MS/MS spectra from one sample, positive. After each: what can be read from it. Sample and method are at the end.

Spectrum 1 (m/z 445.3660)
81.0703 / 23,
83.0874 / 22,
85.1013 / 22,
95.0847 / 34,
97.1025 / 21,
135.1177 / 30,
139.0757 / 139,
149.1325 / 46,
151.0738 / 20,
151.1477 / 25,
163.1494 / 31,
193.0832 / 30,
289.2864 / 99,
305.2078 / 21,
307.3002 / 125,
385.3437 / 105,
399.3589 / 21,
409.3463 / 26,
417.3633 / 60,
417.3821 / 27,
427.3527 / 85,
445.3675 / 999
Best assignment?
Composition C29H49O3+; not identified further. Observed at 5.9 min.

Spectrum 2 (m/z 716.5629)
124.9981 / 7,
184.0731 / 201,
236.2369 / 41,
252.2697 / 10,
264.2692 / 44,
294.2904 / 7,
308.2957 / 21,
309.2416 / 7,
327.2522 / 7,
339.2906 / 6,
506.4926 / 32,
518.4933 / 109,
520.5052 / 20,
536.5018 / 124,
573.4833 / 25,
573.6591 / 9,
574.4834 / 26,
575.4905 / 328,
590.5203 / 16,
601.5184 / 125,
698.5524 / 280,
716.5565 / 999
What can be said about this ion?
Precursor loses H2O to 698.5524, C6H12O6 to 536.5018. Formula candidates: C40H79NO7P+ (96% of fragment height). The first would be C40H78NO7P as [M+H]+. If C40H79NO7P+: fragments: 698.5524 C40H77NO6P+, 601.5184 C39H69O4+, 536.5018 C34H66NO3+, 518.4933 C34H64NO2+, 506.4926 C33H64NO2+, 308.2957 C20H38NO+, 264.2692 C18H34N+, 236.2369 C16H30N+, 184.0731 C5H15NO4P+. Observed at 6.1 min.

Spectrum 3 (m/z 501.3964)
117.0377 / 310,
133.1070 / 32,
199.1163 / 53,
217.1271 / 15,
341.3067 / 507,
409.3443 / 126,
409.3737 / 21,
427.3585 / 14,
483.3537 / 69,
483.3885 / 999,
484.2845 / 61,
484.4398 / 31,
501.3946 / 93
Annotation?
Precursor loses H2O to 483.3885. Formula candidates: C29H57O4S+ (67% of fragment height). The first would be C29H56O4S as [M+H]+. If C29H57O4S+: assigned ions: 483.3885 C29H55O3S+, 341.3067 C21H41O3+, 199.1163 C11H19OS+, 117.0377 C5H9OS+. Observed at 5.8 min.

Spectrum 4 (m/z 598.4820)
57.0732 / 9,
71.0872 / 7,
76.0234 / 60,
95.0868 / 10,
122.0280 / 149 <C3H8NO2S+>,
195.0410 / 7,
239.2377 / 40 <C16H31O+>,
293.2990 / 20,
314.2540 / 143 <C18H36NOS+>,
319.3089 / 10,
339.2900 / 9,
342.2457 / 497 <C19H36NO2S+>,
360.2552 / 534 <C19H38NO3S+>,
434.4415 / 6,
545.4585 / 9,
563.4518 / 12,
563.4726 / 27,
563.5107 / 21,
580.5087 / 9,
581.4988 / 76,
596.6007 / 17,
598.4857 / 999 <C35H68NO4S+ (precursor)>
Identity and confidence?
Best ion formula, uncertain: C35H68NO4S+. Likely class: Carboxylic acids and derivatives. Estimated probability 0.66. Observed at 5.8 min.
Structure candidates for C35H67NO4S [M+H]+, most likely first: 2-[di(hexadecanoyl)amino]-3-sulfanylpropanoic acid, CCCCCCCCCCCCCCCC(=O)N(C(=O)CCCCCCCCCCCCCCC)C(CS)C(=O)O, p=0.24 | 2-(hexadecanoylamino)-3-hexadecanoylsulfanylpropanoic acid, CCCCCCCCCCCCCCCC(=O)NC(CSC(=O)CCCCCCCCCCCCCCC)C(=O)O, p=0.13 | not listed, p=0.63

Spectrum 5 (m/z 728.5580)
184.0733 / 121 <C5H15NO4P+>,
185.0745 / 12,
306.2784 / 21,
308.2951 / 999 <C20H38NO+>,
310.3118 / 24,
339.2868 / 15,
498.4120 / 10,
499.4148 / 24,
602.5206 / 73,
611.4626 / 10,
710.5684 / 16,
726.2258 / 10,
728.5548 / 804 <C41H79NO7P+ (precursor)>
Annotation?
C41H79NO7P+; most likely C41H78NO7P as [M+H]+. No structure assigned. Likely class: Glycerophospholipids. Estimated probability 0.81. Observed at 5.9 min.
Structure candidates for C41H78NO7P [M+H]+, most likely first: CCCCCC=CCC=CCCCCCCCCOCC(O)COP(=O)(O)OCCNC(=O)CCCCCCCCCC=CCCCCCC, p=0.10 | not listed, p=0.90

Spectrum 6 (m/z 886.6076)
184.0740 / 61,
262.2534 / 70 <C18H32N+>,
264.2686 / 77,
457.2034 / 66,
574.5575 / 79,
592.5676 / 152,
608.5771 / 115,
610.5789 / 164 <C38H76NO4+>,
626.5886 / 218,
644.5929 / 23,
692.5264 / 341 <C39H75NNaO5S+ loss of C7H14O6>,
701.5483 / 102,
739.4614 / 193,
754.6210 / 564,
772.6276 / 339,
788.6407 / 999 <C46H87NNaO7+ loss of H2O4S>,
806.6489 / 263 <C46H89NNaO8+ loss of SO3>,
826.4922 / 270,
834.5752 / 24,
852.5880 / 360,
868.5909 / 25,
869.5945 / 34
Identity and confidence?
Probably SHexCer 40:1;O2, C46H89NO11S, as [M+Na]+. Estimated probability 0.76. Observed at 5.9 min.

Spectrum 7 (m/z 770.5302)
184.0711 / 98,
262.0518 / 81,
313.2790 / 63,
334.2680 / 66,
337.2726 / 302 <C21H37O3+>,
339.2888 / 698 <C21H39O3+>,
359.3213 / 78,
506.2815 / 68,
572.5511 / 60,
577.5124 / 478,
577.5298 / 198,
579.5064 / 128,
581.5270 / 148 <C40H69O2+ loss of C2H8NO7P>,
585.5280 / 151 <C39H69O3+ loss of C3H8NO6P>,
599.4985 / 347,
625.5152 / 167,
626.5202 / 105,
627.5242 / 999,
735.5709 / 100,
752.5336 / 57,
752.6110 / 61,
753.5427 / 282
Best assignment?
A weak lead: PS O-36:4, C42H76NO9P, [M+H]+. Estimated probability 0.60. Observed at 5.8 min.

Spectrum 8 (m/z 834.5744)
59.0629 / 25,
184.0728 / 27,
262.2529 / 148 <C18H32N+>,
264.2723 / 15,
280.2681 / 13,
556.5424 / 95,
574.5541 / 211 <C38H72NO2+>,
592.5675 / 42 <C38H74NO3+>,
604.5286 / 18,
649.5194 / 332,
655.5979 / 27,
736.5234 / 14,
736.6072 / 999 <C44H82NO7+ loss of H2O4S>,
754.6208 / 249 <C44H84NO8+ loss of SO3>,
776.5600 / 13,
776.5903 / 18,
789.5329 / 24,
816.5514 / 28,
817.5412 / 16,
817.6584 / 14,
817.6887 / 18,
834.5802 / 993 <C44H84NO11S+ (precursor)>
Identity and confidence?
Probably SHexCer 38:2;O2, C44H83NO11S, as [M+H]+. Estimated probability 0.75. Observed at 5.8 min.

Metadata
Organism: Mus musculus
Study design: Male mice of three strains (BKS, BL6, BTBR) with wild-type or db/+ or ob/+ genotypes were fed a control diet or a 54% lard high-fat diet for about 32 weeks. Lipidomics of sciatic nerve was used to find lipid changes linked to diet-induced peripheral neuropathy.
Method: QTOF positive mode
Material: sciatic nerve
Time: 36 weeks of age
Strain: BKS (C57BLKS/J)
Genotype: wild type
Treatment: control diet
Dataset: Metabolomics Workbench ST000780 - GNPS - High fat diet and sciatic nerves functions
